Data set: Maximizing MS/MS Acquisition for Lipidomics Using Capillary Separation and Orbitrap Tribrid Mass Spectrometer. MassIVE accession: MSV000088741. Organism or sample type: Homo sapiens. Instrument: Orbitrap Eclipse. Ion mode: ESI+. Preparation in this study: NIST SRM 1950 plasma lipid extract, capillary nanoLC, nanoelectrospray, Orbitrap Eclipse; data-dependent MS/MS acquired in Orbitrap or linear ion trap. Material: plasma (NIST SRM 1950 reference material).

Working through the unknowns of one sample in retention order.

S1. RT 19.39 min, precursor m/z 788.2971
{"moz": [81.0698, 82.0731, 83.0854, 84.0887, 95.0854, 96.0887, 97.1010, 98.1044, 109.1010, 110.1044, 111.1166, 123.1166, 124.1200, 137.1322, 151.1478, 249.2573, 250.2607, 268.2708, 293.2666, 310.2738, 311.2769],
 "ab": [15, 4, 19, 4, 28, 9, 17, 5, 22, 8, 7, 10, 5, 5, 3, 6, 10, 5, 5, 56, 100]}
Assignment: Low-mass fragments fit 123.1166 C9H15+, 111.1166 C8H15+, 109.1010 C8H13+, 97.1010 C7H13+, 95.0854 C7H11+, 83.0854 C6H11+, 81.0698 C6H9+. Formula: undetermined. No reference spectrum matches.

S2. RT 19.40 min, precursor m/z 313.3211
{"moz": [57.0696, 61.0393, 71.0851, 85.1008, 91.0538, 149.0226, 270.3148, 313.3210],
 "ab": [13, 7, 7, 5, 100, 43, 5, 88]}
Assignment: Low-mass fragments fit 91.0538 C7H7+, 85.1008 C6H13+, 71.0851 C5H11+, 57.0696 C4H9+. Formula: undetermined. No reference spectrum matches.

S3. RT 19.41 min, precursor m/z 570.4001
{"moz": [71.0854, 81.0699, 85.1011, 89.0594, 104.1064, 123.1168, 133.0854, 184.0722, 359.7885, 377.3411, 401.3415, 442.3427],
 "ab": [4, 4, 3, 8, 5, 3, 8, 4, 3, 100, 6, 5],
 "ann": ["C5H11+", "", "", "", "", "", "", "", "", "C25H45O2+", "C27H45O2+", ""]}
Assignment: [M+NH4]+ of C31H52O8; a weak lead is CCCCCCCCCCCCCCCCCCCc1cc(O)cc(OC2OC(C(=O)O)C(O)C(O)C2O)c1 or something close to it. Confidence 0.64.
Ranked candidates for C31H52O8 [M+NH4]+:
- CCCCCCCCCCCCCCCCCCCc1cc(O)cc(OC2OC(C(=O)O)C(O)C(O)C2O)c1 (64%)
- something else (36%)

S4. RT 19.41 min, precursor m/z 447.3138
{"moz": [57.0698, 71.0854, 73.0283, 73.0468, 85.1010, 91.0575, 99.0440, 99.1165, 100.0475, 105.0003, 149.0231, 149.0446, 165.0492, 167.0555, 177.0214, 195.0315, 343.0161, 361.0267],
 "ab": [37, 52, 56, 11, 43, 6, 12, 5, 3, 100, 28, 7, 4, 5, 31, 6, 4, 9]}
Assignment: Formula candidates: C24H47O5S+ (78% of fragment height). The first would be C24H46O5S as [M+H]+. If C24H47O5S+: fragments: 195.0315 C6H11O5S+, 177.0214 C6H9O4S+, 149.0446 C5H9O5+, 105.0003 C3H5O2S+, 99.1165 C7H15+, 99.0440 C5H7O2+, 91.0575 C4H11S+, 85.1010 C6H13+, 73.0283 C3H5O2+, 71.0854 C5H11+, 57.0698 C4H9+. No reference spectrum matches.

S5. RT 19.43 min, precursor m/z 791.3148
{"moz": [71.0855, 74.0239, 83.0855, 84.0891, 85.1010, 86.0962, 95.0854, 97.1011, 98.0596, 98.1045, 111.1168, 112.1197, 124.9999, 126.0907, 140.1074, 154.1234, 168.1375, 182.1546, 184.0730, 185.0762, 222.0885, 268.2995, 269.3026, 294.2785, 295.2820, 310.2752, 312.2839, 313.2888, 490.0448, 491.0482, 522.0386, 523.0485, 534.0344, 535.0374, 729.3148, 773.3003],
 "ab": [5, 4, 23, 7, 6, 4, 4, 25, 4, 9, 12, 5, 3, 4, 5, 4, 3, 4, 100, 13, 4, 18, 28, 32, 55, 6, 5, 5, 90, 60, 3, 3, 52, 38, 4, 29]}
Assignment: Precursor loses H2O to 773.3003. Low-mass fragments fit 111.1168 C8H15+, 97.1011 C7H13+, 85.1010 C6H13+, 83.0855 C6H11+, 71.0855 C5H11+. Formula: undetermined. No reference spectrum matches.

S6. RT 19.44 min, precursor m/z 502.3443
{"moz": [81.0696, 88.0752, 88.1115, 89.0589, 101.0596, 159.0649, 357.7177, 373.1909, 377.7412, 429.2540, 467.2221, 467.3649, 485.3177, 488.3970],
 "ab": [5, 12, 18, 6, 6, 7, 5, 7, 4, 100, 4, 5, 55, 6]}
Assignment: Precursor loses NH3 to 485.3177. Low-mass fragments fit 159.0649 C7H11O4+, 101.0596 C5H9O2+, 89.0589 C4H9O2+, 88.1115 C5H14N+, 88.0752 C4H10NO+, 81.0696 C6H9+. Formula candidates: C30H49NO3P+ (72% of fragment height). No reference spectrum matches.

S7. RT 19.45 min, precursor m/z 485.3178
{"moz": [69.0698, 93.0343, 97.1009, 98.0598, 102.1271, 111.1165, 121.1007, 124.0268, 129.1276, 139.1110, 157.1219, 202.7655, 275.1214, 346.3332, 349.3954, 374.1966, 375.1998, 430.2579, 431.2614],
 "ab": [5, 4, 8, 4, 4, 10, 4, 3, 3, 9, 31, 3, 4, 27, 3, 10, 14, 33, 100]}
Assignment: Low-mass fragments fit 157.1219 C9H17O2+, 139.1110 C9H15O+, 111.1165 C8H15+, 97.1009 C7H13+, 69.0698 C5H9+. Formula: undetermined. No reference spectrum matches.

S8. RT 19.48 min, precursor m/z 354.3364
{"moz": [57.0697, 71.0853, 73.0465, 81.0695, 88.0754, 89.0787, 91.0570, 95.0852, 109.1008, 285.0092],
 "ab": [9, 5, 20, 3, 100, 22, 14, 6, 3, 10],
 "ann": ["C4H9+", "C5H11+", "", "", "C4H10NO+", "", "", "C7H11+", "", ""]}
Assignment: Likely formula C22H43NO2 ([M+H]+, ion C22H44NO2+). Confidence 0.87.
Ranked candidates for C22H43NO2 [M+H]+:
- 1-morpholin-4-yloctadecan-1-one, CCCCCCCCCCCCCCCCCC(=O)N1CCOCC1 (27%)
- something else (73%)

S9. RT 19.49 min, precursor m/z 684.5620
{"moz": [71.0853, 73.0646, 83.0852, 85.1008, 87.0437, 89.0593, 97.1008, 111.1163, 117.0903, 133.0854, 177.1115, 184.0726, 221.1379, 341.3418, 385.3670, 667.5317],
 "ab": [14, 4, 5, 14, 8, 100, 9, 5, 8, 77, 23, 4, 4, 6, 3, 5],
 "ann": ["C5H11+", "", "C6H11+", "C6H13+", "C4H7O2+", "", "C7H13+", "C8H15+", "C6H13O2+", "", "", "", "", "", "", "C36H75O10+"]}
Assignment: [M+NH4]+ of C36H74O10; a weak lead is CCCCCCCCCCCCCCCCCCOCCOCCOCCOCCOCCOCCOCCOCCOCCO or something close to it. Confidence 0.54.
Ranked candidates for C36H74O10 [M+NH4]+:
- CCCCCCCCCCCCCCCCCCOCCOCCOCCOCCOCCOCCOCCOCCOCCO (54%)
- something else (46%)

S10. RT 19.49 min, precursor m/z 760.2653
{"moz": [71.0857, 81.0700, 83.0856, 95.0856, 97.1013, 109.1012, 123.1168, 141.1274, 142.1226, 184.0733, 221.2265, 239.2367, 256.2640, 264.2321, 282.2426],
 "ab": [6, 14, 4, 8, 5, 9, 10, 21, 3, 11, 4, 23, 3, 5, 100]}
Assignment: Low-mass fragments fit 141.1274 C9H17O+, 123.1168 C9H15+, 109.1012 C8H13+, 95.0856 C7H11+, 81.0700 C6H9+, 71.0857 C5H11+. Formula: undetermined. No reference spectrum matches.

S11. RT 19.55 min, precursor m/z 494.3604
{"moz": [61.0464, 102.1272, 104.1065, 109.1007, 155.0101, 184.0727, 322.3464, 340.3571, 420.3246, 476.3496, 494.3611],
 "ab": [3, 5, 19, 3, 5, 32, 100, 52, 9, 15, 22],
 "ann": ["", "C6H16N+", "C5H14NO+", "", "C3H8O5P+", "C5H15NO4P+", "C22H44N+", "C22H46NO+", "", "C25H51NO5P+", "C25H53NO6P+ (precursor)"]}
Assignment: Probably LPE O-20:1, C25H52NO6P, as [M+H]+. Confidence 0.89.

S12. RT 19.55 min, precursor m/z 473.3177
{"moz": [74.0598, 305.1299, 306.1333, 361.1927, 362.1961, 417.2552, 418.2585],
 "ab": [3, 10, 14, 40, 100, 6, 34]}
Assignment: Best ion formula, uncertain: C29H46O3P+. This scan alone may not settle the call. Some main peaks are unassigned, so the spectrum may be mixed.

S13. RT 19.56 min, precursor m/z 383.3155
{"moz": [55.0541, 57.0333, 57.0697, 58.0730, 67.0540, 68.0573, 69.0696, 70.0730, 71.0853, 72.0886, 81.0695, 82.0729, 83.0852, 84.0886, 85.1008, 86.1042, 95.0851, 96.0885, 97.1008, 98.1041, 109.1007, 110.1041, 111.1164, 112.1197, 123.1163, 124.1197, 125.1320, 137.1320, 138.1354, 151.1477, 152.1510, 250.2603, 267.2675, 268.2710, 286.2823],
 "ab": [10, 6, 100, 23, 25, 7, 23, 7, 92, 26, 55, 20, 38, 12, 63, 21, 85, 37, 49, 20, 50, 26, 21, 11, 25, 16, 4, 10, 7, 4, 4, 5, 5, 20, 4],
 "ann": ["C4H7+", "C3H5O+", "C4H9+", "", "C5H7+", "", "C5H9+", "", "C5H11+", "", "C6H9+", "", "C6H11+", "", "C6H13+", "", "C7H11+", "", "C7H13+", "", "C8H13+", "", "C8H15+", "", "C9H15+", "", "C9H17+", "C10H17+", "", "", "", "", "C18H35O+", "", ""]}
Assignment: Likely formula C23H44O5 ([M+H-H2O]+, ion C23H43O4+). Confidence 0.72.

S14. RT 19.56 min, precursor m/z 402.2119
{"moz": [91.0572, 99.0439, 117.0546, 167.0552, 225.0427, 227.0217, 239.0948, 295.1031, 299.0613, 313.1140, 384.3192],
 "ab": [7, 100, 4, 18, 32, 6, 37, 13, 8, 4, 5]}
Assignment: Likely siloxane background ion. Confidence 0.95.

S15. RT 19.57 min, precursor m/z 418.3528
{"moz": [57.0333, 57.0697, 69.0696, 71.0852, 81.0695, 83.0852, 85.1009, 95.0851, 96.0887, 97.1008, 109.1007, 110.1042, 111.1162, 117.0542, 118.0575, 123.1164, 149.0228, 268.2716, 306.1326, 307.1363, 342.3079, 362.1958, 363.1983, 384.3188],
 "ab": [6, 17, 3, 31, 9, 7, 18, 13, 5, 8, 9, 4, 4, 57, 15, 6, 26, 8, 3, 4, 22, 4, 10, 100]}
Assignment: Best ion formula, uncertain: C23H48NO5+. This scan alone may not settle the call.

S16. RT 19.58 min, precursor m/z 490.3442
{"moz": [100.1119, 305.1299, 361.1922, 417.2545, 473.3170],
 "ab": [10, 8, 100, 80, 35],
 "ann": ["", "C17H22O3P+", "C21H30O3P+", "C25H38O3P+", "C29H46O3P+"]}
Assignment: Best ion formula, uncertain: C29H49NO3P+. Confidence 0.64.
Ranked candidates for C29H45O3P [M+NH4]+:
- bis(2,4-ditert-butylphenyl) methyl phosphite, COP(Oc1ccc(C(C)(C)C)cc1C(C)(C)C)Oc1ccc(C(C)(C)C)cc1C(C)(C)C (30%)
- CC(C)(C)c1ccc(OP(C)(=O)Oc2ccc(C(C)(C)C)cc2C(C)(C)C)c(C(C)(C)C)c1 (11%)
- something else (59%)
